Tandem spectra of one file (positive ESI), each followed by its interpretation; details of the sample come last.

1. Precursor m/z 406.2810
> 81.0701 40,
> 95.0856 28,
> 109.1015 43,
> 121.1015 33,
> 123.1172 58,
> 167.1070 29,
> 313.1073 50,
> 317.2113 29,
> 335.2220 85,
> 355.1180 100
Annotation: Ion formula probably C20H40NO7+. Confidence 0.78. Observed at 179 s.
Peaks:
- 81.0701 = C6H9+
- 95.0856 = C7H11+
- 109.1015 = C8H13+
- 123.1172 = C9H15+
- 167.1070 = C10H15O2+
- 317.2113 = C20H29O3+ (H11NO4 lost)
- 335.2220 = C20H31O4+ (H9NO3 lost)

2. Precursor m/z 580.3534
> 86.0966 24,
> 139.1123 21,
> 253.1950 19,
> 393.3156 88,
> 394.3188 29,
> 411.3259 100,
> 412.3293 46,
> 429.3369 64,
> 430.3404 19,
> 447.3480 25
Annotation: Low-mass fragments fit 139.1123 C9H15O+, 86.0966 C5H12N+. Commonly read as 86.0966 (leucine or isoleucine immonium), though other structures fit. No formula scored well. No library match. Observed at 222 s.

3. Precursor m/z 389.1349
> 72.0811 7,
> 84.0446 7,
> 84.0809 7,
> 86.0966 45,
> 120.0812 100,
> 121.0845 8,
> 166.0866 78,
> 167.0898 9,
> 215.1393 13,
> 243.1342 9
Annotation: Formula candidates: C19H21N2O7+ (89% of fragment height). If right, neutral C19H20N2O7, [M+H]+. Assuming C19H21N2O7+: peaks explained: 166.0866 C9H12NO2+, 120.0812 C8H10N+, 86.0966 C5H12N+, 84.0809 C5H10N+, 84.0446 C4H6NO+, 72.0811 C4H10N+. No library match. Observed at 33 s.

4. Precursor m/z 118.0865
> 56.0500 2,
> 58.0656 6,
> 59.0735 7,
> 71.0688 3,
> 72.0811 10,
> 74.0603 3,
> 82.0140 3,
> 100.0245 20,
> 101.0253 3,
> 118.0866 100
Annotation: The ion is C5H12NO2+. Observed at 13 s.

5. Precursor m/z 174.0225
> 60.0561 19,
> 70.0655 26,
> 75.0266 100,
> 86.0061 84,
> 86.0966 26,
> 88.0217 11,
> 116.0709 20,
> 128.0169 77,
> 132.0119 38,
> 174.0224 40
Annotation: Ion C6H8NO3S+, likely [M+H]+ of C6H7NO3S; structure open. Confidence 0.87. Observed at 75 s.
Peaks:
- 70.0655 = C4H8N+
- 75.0266 = C3H7S+ (C3HNO3 lost)
- 86.0061 = C3H4NS+ (C3H4O3 lost)
- 88.0217 = C3H6NS+ (C3H2O3 lost)
- 128.0169 = C5H6NOS+ (CH2O2 lost)
- 132.0119 = C4H6NO2S+ (C2H2O lost)
- 174.0224 = precursor

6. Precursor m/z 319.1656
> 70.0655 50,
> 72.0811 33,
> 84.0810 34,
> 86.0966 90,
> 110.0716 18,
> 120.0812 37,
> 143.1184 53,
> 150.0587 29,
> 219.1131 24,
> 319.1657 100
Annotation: Ion formula probably C17H23N2O4+. The call may need more than this one scan. Confidence 0.76. Observed at 113 s.
Peaks:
- 70.0655 = C4H8N+
- 72.0811 = C4H10N+
- 84.0810 = C5H10N+
- 86.0966 = C5H12N+
- 120.0812 = C8H10N+
- 143.1184 = C7H15N2O+
- 219.1131 = C12H15N2O2+
- 319.1657 = precursor

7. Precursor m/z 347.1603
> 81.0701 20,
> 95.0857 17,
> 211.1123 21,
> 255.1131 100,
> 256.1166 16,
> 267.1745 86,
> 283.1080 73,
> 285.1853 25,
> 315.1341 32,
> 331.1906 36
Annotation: Ion formula probably C18H23N2O5+. A better scan would help confirm this. Confidence 0.82. Observed at 204 s.
Peaks:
- 81.0701 = C6H9+
- 95.0857 = C7H11+
- 211.1123 = C15H15O+
- 255.1131 = C15H15N2O2+ (C3H8O3 lost)
- 283.1080 = C16H15N2O3+ (C2H8O2 lost)
- 315.1341 = C17H19N2O4+ (CH4O lost)

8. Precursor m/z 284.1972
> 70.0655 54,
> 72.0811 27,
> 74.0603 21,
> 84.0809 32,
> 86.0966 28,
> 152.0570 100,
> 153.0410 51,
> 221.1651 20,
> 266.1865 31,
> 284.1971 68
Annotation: Losses from the precursor: H2O to 266.1865. Low-mass fragments fit 86.0966 C5H12N+, 84.0809 C5H10N+, 74.0603 C3H8NO+, 72.0811 C4H10N+, 70.0655 C4H8N+. Commonly read as 86.0966 (leucine or isoleucine immonium), 84.0809 (lysine or pipecolate immonium), 70.0655 (proline immonium), though other structures fit. No formula scored well. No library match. Observed at 30 s.

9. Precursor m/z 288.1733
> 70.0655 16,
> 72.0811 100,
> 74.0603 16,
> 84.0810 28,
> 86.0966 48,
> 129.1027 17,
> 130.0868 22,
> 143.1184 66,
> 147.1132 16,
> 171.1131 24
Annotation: Low-mass fragments fit 171.1131 C8H15N2O2+, 147.1132 C6H15N2O2+, 143.1184 C7H15N2O+, 130.0868 C6H12NO2+, 129.1027 C6H13N2O+, 86.0966 C5H12N+, 84.0810 C5H10N+, 74.0603 C3H8NO+, 72.0811 C4H10N+, 70.0655 C4H8N+. Commonly read as 86.0966 (leucine or isoleucine immonium), 84.0810 (lysine or pipecolate immonium), 70.0655 (proline immonium), though other structures fit. No formula scored well. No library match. Observed at 62 s.

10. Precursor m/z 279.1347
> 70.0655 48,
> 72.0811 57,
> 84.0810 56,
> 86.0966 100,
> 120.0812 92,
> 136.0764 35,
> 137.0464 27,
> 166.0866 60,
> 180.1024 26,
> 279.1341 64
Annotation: Ion formula probably C14H19N2O4+. A better scan would help confirm this. Confidence 0.60. Observed at 69 s.
Peaks:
- 70.0655 = C4H8N+
- 72.0811 = C4H10N+
- 84.0810 = C5H10N+
- 86.0966 = C5H12N+
- 120.0812 = C8H10N+
- 136.0764 = C8H10NO+
- 166.0866 = C9H12NO2+
- 180.1024 = C10H14NO2+ (C4H5NO2 lost)
- 279.1341 = precursor

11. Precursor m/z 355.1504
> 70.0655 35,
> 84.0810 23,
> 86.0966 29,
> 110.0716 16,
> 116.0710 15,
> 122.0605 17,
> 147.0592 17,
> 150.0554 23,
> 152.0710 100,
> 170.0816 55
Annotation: Ion C16H23N2O7+, likely [M+H]+ of C16H22N2O7; structure open. Confidence 0.81. Observed at 57 s.
Peaks:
- 70.0655 = C4H8N+
- 84.0810 = C5H10N+
- 86.0966 = C5H12N+
- 116.0710 = C5H10NO2+
- 122.0605 = C7H8NO+
- 150.0554 = C8H8NO2+
- 152.0710 = C8H10NO2+
- 170.0816 = C8H12NO3+

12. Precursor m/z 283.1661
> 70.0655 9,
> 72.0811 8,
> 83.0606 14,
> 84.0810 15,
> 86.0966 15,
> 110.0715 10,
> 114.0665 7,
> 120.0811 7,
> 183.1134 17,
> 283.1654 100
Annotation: Ion formula probably C14H23N2O4+. A better scan would help confirm this. Confidence 0.69. Observed at 70 s.
Peaks:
- 70.0655 = C4H8N+
- 72.0811 = C4H10N+
- 83.0606 = C4H7N2+
- 84.0810 = C5H10N+
- 86.0966 = C5H12N+
- 120.0811 = C8H10N+
- 183.1134 = C9H15N2O2+
- 283.1654 = precursor

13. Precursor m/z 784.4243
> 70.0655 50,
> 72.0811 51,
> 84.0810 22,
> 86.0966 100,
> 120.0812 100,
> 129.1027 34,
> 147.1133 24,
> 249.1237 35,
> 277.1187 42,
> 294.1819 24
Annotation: Ion C39H58N7O10+, likely [M+H]+ of C39H57N7O10; structure open. A better scan would help confirm this. Confidence 0.86. Observed at 155 s.
Peaks:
- 70.0655 = C4H8N+
- 72.0811 = C4H10N+
- 84.0810 = C5H10N+
- 86.0966 = C5H12N+
- 120.0812 = C8H10N+
- 129.1027 = C6H13N2O+
- 147.1133 = C6H15N2O2+
- 249.1237 = C13H17N2O3+
- 277.1187 = C14H17N2O4+
- 294.1819 = C15H24N3O3+

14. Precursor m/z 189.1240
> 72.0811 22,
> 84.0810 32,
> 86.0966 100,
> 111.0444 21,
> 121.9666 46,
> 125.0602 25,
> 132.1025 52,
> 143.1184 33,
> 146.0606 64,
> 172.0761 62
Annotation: Ion C8H17N2O3+, likely [M+H]+ of C8H16N2O3; structure open. Confidence 0.82. Observed at 59 s.
Ranked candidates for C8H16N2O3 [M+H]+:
- Gly-Ile, CCC(C)C(NC(=O)CN)C(=O)O, p=15%
- Gly-Leu, CC(C)CC(NC(=O)CN)C(=O)O, p=5%
- other, p=80%
Peaks:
- 72.0811 = C4H10N+
- 84.0810 = C5H10N+
- 86.0966 = C5H12N+
- 111.0444 = C6H7O2+ (C2H10N2O lost)
- 125.0602 = C7H9O2+ (CH8N2O lost)
- 132.1025 = C6H14NO2+ (C2H3NO lost)
- 143.1184 = C7H15N2O+ (CH2O2 lost)

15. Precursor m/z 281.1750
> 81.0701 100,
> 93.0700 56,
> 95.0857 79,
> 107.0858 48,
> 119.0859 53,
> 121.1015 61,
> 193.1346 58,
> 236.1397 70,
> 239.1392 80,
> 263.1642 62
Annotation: Losses from the precursor: H2O to 263.1642. Low-mass fragments fit 119.0859 C9H11+, 107.0858 C8H11+, 95.0857 C7H11+, 93.0700 C7H9+, 81.0701 C6H9+. No formula scored well. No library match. Observed at 184 s.

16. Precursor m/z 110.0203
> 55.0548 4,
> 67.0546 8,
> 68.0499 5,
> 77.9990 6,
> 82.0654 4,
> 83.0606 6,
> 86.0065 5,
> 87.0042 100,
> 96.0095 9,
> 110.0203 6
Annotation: No formula scored well. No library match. Observed at 234 s.

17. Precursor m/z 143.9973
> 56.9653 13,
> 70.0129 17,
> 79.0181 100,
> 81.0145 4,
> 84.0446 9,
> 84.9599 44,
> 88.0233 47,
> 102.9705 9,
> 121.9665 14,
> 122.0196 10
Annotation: Low-mass fragments fit 79.0181 C5H3O+. No formula scored well. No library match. Observed at 80 s.

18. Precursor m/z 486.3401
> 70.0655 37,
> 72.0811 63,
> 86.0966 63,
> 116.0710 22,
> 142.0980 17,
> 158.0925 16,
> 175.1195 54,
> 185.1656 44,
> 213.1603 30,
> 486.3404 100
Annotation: Ion C22H44N7O5+, likely [M+H]+ of C22H43N7O5; structure open. Confidence 0.85. Observed at 67 s.
Peaks:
- 70.0655 = C4H8N+
- 72.0811 = C4H10N+
- 86.0966 = C5H12N+
- 116.0710 = C5H10NO2+
- 142.0980 = C6H12N3O+
- 158.0925 = C6H12N3O2+
- 175.1195 = C6H15N4O2+
- 185.1656 = C10H21N2O+
- 213.1603 = C11H21N2O2+
- 486.3404 = precursor

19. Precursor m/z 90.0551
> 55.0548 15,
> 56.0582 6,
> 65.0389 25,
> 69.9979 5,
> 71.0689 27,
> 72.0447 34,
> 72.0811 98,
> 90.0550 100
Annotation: Ion C3H8NO2+, likely [M+H]+ of C3H7NO2; structure open. Some main peaks are unassigned, so the spectrum may be mixed. Observed at 230 s.

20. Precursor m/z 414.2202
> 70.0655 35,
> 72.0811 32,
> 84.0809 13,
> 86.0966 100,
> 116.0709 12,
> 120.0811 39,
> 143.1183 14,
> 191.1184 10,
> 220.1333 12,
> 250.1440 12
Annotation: Low-mass fragments fit 143.1183 C7H15N2O+, 120.0811 C8H10N+, 116.0709 C5H10NO2+, 86.0966 C5H12N+, 84.0809 C5H10N+, 72.0811 C4H10N+, 70.0655 C4H8N+. Commonly read as 120.0811 (phenylalanine immonium), 86.0966 (leucine or isoleucine immonium), 70.0655 (proline immonium), though other structures fit. No formula scored well. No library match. Observed at 162 s.

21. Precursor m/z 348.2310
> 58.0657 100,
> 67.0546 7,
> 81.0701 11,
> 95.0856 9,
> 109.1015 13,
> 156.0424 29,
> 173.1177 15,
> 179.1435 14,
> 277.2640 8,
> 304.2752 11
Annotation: Low-mass fragments fit 173.1177 C9H17O3+, 109.1015 C8H13+, 95.0856 C7H11+, 81.0701 C6H9+, 67.0546 C5H7+, 58.0657 C3H8N+. No formula scored well. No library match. Observed at 243 s.

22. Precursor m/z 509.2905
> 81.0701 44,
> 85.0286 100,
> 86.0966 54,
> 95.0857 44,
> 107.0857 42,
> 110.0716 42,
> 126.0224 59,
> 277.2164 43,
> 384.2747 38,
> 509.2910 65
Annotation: Ion C23H45N2O8S+, likely [M+H]+ of C23H44N2O8S; structure open. A better scan would help confirm this. Confidence 0.88. Observed at 195 s.
Ranked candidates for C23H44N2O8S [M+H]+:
- C[N+](C)(C)CC(CC(=O)[O-])OC(=O)CCCCCCCCCCCCC(=O)NCCS(=O)(=O)O (in silico), p=18%
- other, p=82%
Peaks:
- 81.0701 = C6H9+
- 85.0286 = C4H5O2+
- 86.0966 = C5H12N+
- 95.0857 = C7H11+
- 107.0857 = C8H11+
- 126.0224 = C2H8NO3S+
- 277.2164 = C18H29O2+
- 384.2747 = C21H38NO5+
- 509.2910 = precursor

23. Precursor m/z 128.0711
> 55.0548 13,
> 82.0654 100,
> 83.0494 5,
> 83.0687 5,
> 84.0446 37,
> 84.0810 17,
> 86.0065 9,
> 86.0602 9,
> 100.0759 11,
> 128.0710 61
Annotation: Ion C6H10NO2+, likely [M+H]+ of C6H9NO2; structure open. Confidence 0.77. Observed at 120 s.
Ranked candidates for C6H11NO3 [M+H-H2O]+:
- Allysine, NC(CCCC=O)C(=O)O, p=10%
- 5-oxo-norleucine, CC(=O)CCC(N)C(=O)O, p=5%
- other, p=85%
Peaks:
- 55.0548 = C4H7+ (C2H3NO2 lost)
- 82.0654 = C5H8N+ (CH2O2 lost)
- 83.0494 = C5H7O+ (CH3NO lost)
- 84.0446 = C4H6NO+ (C2H4O lost)
- 84.0810 = C5H10N+ (CO2 lost)
- 86.0602 = C4H8NO+ (C2H2O lost)
- 100.0759 = C5H10NO+ (CO lost)
- 128.0710 = precursor

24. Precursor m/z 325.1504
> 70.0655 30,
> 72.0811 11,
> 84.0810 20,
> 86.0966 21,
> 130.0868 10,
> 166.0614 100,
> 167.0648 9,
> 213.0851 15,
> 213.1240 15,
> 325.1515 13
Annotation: Ion formula probably C14H21N4O5+. Class: Carboxylic acids and derivatives. Confidence 0.66. Observed at 70 s.
Peaks:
- 70.0655 = C4H8N+
- 72.0811 = C4H10N+
- 84.0810 = C5H10N+
- 86.0966 = C5H12N+
- 130.0868 = C6H12NO2+
- 166.0614 = C7H8N3O2+
- 213.1240 = C10H17N2O3+
- 325.1515 = precursor

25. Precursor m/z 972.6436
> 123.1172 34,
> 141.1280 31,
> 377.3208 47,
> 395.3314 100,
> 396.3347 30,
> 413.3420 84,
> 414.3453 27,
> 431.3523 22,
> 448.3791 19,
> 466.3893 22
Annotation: Low-mass fragments fit 141.1280 C9H17O+, 123.1172 C9H15+. No formula scored well. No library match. Observed at 255 s.

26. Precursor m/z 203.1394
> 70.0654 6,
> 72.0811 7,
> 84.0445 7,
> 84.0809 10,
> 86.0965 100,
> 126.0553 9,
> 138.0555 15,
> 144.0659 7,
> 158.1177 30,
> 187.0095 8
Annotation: Ion C9H19N2O3+, likely [M+H]+ of C9H18N2O3; structure open. Class: Carboxylic acids and derivatives. Confidence 0.88. Observed at 23 s.
Peaks:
- 70.0654 = C4H8N+
- 72.0811 = C4H10N+
- 84.0445 = C4H6NO+
- 84.0809 = C5H10N+
- 86.0965 = C5H12N+
- 126.0553 = C6H8NO2+ (C3H11NO lost)
- 144.0659 = C6H10NO3+ (C3H9N lost)
- 158.1177 = C8H16NO2+ (CH3NO lost)

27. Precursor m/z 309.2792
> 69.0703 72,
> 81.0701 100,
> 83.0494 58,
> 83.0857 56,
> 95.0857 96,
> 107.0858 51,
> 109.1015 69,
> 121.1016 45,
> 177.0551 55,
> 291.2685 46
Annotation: Losses from the precursor: H2O to 291.2685. Low-mass fragments fit 109.1015 C8H13+, 107.0858 C8H11+, 95.0857 C7H11+, 83.0857 C6H11+, 83.0494 C5H7O+, 81.0701 C6H9+, 69.0703 C5H9+. No formula scored well. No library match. Observed at 223 s.

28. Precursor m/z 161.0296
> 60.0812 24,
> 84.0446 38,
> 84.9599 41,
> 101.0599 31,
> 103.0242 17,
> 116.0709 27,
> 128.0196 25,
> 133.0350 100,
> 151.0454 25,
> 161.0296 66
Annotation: Losses from the precursor: CO to 133.0350. No formula scored well. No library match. Observed at 17 s.

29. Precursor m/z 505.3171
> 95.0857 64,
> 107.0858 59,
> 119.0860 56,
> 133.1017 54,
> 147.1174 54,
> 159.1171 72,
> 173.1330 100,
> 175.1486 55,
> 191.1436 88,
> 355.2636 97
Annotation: Low-mass fragments fit 173.1330 C13H17+, 159.1171 C12H15+, 147.1174 C11H15+, 119.0860 C9H11+, 107.0858 C8H11+, 95.0857 C7H11+. No formula scored well. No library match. Observed at 234 s.

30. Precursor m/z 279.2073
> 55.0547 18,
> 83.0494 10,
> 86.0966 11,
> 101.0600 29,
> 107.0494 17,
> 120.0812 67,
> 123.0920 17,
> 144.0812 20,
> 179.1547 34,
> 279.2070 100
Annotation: Ion formula probably C16H27N2O2+. Confidence 0.84. Observed at 166 s.
Peaks:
- 55.0547 = C4H7+
- 83.0494 = C5H7O+
- 86.0966 = C5H12N+
- 101.0600 = C5H9O2+
- 107.0494 = C7H7O+
- 120.0812 = C8H10N+
- 123.0920 = C7H11N2+
- 144.0812 = C10H10N+
- 179.1547 = C11H19N2+
- 279.2070 = precursor

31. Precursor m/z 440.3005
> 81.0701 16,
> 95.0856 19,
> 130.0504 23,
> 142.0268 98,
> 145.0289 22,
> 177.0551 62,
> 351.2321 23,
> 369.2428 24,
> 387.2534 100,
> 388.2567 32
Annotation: Ion formula probably C24H42NO6+. Confidence 0.71. Observed at 228 s.
Peaks:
- 81.0701 = C6H9+
- 95.0856 = C7H11+
- 142.0268 = C6H6O4+•
- 145.0289 = C9H5O2+
- 177.0551 = C10H9O3+
- 351.2321 = C24H31O2+ (H11NO4 lost)
- 369.2428 = C24H33O3+ (H9NO3 lost)
- 387.2534 = C24H35O4+ (2 H2O + NH3 lost)

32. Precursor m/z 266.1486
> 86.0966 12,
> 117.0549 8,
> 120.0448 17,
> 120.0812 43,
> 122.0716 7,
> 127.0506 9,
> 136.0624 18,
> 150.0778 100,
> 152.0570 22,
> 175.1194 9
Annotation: Low-mass fragments fit 127.0506 C5H7N2O2+, 122.0716 C6H8N3+, 120.0812 C8H10N+, 117.0549 C5H9O3+, 86.0966 C5H12N+. Commonly read as 120.0812 (phenylalanine immonium), though other structures fit. No formula scored well. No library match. Observed at 31 s.

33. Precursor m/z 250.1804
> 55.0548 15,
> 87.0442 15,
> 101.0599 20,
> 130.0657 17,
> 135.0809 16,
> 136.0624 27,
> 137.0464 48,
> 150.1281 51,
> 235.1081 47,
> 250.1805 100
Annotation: Ion formula probably C15H24NO2+. Confidence 0.90. Observed at 144 s.
Ranked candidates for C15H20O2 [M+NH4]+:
- C=C1C(=O)OC2CC3(C)CCCC(=C)C3CC12, p=30%
- Alloalantolactone, C=C1C(=O)OC2CC3(C)CCCC(C)=C3CC12, p=6%
- other, p=64%
Peaks:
- 55.0548 = C4H7+
- 87.0442 = C4H7O2+
- 101.0599 = C5H9O2+
- 130.0657 = C9H8N+
- 135.0809 = C9H11O+
- 150.1281 = C10H16N+
- 250.1805 = precursor

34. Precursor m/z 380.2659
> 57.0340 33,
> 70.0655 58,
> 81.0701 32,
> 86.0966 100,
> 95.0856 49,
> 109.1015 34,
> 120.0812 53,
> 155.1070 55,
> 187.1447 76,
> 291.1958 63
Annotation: Ion formula probably C18H38NO7+. Confidence 0.78. Observed at 151 s.
Peaks:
- 57.0340 = C3H5O+
- 81.0701 = C6H9+
- 95.0856 = C7H11+
- 109.1015 = C8H13+
- 155.1070 = C9H15O2+
- 291.1958 = C18H27O3+ (H11NO4 lost)

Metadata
Species: Mus musculus
Acquired on: Q-Exactive
Material: feces
Data set: assorted dataset
MassIVE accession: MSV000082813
